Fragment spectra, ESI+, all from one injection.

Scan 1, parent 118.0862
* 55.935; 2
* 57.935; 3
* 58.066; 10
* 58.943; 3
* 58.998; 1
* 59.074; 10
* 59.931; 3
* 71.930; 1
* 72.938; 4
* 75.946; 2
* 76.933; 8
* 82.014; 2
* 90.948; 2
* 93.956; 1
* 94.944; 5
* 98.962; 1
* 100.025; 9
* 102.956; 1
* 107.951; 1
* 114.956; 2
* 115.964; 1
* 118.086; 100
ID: Ion formula C5H12NO2+; adduct and structure open. Retention 2.0 min.

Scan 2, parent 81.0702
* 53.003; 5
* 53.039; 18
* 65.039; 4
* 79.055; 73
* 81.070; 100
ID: Ion formula C6H9+; adduct and structure open. Retention 2.2 min.

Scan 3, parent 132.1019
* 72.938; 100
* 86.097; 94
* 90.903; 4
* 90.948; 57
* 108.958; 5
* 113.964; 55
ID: Ion formula C6H14NO2+; adduct and structure open. Some main peaks are unassigned, so the spectrum may be mixed. Retention 1.9 min.

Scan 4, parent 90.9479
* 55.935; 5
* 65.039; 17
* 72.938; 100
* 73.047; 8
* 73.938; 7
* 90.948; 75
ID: Losses from the precursor: H2O to 72.938. No confident formula. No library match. Retention 2.0 min.

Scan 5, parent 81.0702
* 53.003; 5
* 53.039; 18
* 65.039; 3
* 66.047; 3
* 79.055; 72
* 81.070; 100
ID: Ion formula C6H9+; adduct and structure open. Retention 2.1 min.

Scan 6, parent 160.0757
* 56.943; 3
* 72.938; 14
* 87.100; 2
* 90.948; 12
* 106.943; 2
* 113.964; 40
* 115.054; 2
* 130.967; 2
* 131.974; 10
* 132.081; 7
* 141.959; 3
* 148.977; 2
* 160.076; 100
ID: Ion formula C10H10NO+; adduct and structure open. Another ion of the same compound would help confirm this. Retention 2.0 min.

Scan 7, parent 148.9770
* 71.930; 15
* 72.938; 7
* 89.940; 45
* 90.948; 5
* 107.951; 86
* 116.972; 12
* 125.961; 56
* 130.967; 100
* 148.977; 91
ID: Likely inorganic or metal-containing ion. Retention 2.1 min.

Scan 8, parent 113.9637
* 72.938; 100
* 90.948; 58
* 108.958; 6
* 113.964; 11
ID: Reads as iron adduct ion (FeC2H4NO+). Retention 2.1 min.

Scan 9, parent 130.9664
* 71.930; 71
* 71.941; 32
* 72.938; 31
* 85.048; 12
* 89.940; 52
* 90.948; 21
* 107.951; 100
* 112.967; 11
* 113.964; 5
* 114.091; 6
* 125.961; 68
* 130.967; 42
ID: Likely inorganic or metal-containing ion. Retention 2.0 min.

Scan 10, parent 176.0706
* 56.965; 3
* 70.029; 2 "C3H4NO+"
* 70.065; 2
* 74.024; 18 "C2H4NO2+"
* 87.081; 2
* 88.076; 1
* 106.992; 4
* 109.040; 1
* 111.968; 2
* 116.053; 2
* 120.081; 2 "C8H10N+ loss of C2O2"
* 125.003; 3
* 130.065; 3 "C9H8N+ loss of CH2O2"
* 134.060; 9 "C8H8NO+ loss of C2H2O"
* 140.002; 4
* 148.040; 10 "C8H6NO2+ loss of C2H4"
* 148.076; 19 "C9H10NO+ loss of CO"
* 149.079; 1
* 158.013; 13
* 158.060; 6 "C10H8NO+ loss of H2O"
* 158.129; 13
* 176.071; 100 "C10H10NO2+ (precursor)"
ID: C10H10NO2+; most likely C10H9NO2 as [M+H]+. No structure assigned. Retention 2.2 min.
Ranked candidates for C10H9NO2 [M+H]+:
1-phenylpyrrolidine-2,5-dione, O=C1CCC(=O)N1c1ccccc1 25%
something else 75%

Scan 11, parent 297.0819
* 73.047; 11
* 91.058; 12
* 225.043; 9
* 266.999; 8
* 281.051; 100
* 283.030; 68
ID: Reads as iron adduct ion (FeC10H25O4S+). Retention 2.0 min.

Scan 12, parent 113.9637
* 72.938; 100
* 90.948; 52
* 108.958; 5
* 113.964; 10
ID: Reads as iron adduct ion (FeC2H4NO+). Retention 2.0 min.

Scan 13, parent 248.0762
* 84.045; 42 "C4H6NO+"
* 101.023; 39 "C4H5O3+"
* 102.055; 50 "C4H8NO2+"
* 130.050; 100 "C5H8NO3+"
* 138.055; 47 "C7H8NO2+"
* 148.061; 33 "C5H10NO4+"
* 162.055; 16
* 166.050; 41 "C8H8NO3+ loss of CH6O4"
* 176.071; 9
* 184.061; 31 "C8H10NO4+ loss of CH2O2 + H2O"
* 187.087; 6
* 202.071; 13 "C8H12NO5+ loss of CH2O2"
* 205.097; 4
* 212.055; 20 "C9H10NO5+ loss of 2 H2O"
* 219.077; 19
* 230.066; 21 "C9H12NO6+ loss of H2O"
* 248.077; 5 "C9H14NO7+ (precursor)"
ID: [M+H]+ of C9H13NO7; best candidate, uncertain: N(2)-Succinylglutamate, O=C(O)CCC(=O)NC(CCC(=O)O)C(=O)O. Retention 2.1 min.
Ranked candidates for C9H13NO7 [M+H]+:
N(2)-Succinylglutamate, O=C(O)CCC(=O)NC(CCC(=O)O)C(=O)O 63%
something else 37%

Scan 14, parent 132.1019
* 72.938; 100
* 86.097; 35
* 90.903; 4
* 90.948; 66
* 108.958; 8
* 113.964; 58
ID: Ion formula C6H14NO2+; adduct and structure open. Some main peaks are unassigned, so the spectrum may be mixed. Retention 2.0 min.

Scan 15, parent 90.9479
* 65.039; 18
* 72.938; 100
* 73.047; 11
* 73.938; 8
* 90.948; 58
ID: Losses from the precursor: H2O to 72.938. No confident formula. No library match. Retention 2.1 min.

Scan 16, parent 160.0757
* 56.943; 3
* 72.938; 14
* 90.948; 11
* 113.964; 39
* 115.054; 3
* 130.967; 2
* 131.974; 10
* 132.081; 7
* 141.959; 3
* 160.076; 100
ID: Tentative composition C10H10NO+. May be an in-source fragment. Retention 2.1 min.

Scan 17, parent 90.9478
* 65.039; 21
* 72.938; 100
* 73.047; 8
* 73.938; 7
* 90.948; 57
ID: Losses from the precursor: H2O to 72.938. No confident formula. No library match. Retention 1.9 min.

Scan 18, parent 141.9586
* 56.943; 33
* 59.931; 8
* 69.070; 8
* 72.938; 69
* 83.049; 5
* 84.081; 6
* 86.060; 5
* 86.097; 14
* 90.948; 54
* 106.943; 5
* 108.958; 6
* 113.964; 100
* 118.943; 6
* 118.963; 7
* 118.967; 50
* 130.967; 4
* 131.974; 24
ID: Likely inorganic or metal-containing ion. Retention 2.0 min.

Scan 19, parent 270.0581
* 84.045; 2 "C4H6NO+"
* 102.015; 1
* 124.037; 6 "C4H7NNaO2+"
* 130.050; 2 "C5H8NO3+"
* 141.016; 8 "C4H6NaO4+"
* 152.032; 12 "C5H7NNaO3+"
* 170.042; 16 "C5H9NNaO4+"
* 187.051; 1
* 206.055; 1
* 231.043; 1
* 238.080; 2
* 252.048; 2 "C9H11NNaO6+ loss of H2O"
* 270.058; 100 "C9H13NNaO7+ (precursor)"
ID: [M+Na]+ of C9H13NO7; best candidate, uncertain: N(2)-Succinylglutamate, O=C(O)CCC(=O)NC(CCC(=O)O)C(=O)O. Retention 2.1 min.
Ranked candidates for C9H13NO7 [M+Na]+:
N(2)-Succinylglutamate, O=C(O)CCC(=O)NC(CCC(=O)O)C(=O)O 66%
something else 34%

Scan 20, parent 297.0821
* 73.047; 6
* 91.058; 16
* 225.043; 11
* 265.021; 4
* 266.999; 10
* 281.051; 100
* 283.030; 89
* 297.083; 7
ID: Reads as iron adduct ion (FeC10H25O4S+). Retention 2.1 min.

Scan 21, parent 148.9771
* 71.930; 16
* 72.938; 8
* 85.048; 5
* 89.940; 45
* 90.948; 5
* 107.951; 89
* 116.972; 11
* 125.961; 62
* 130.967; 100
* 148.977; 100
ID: Likely inorganic or metal-containing ion. Retention 2.2 min.

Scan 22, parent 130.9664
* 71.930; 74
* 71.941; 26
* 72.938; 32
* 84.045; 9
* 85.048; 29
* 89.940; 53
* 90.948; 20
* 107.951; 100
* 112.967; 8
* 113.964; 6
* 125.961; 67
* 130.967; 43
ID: Likely inorganic or metal-containing ion. Retention 2.1 min.

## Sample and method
Organism or sample type: Caenorhabditis elegans
Acquired on: Q Exactive HF
Sample metadata: material: worm body (endo-metabolome); method: positive mode, MS2 top10; strain: N2 (wild type); genotype: wild type
Project: Serotonin biosynthesis and metabolism in C. elegans
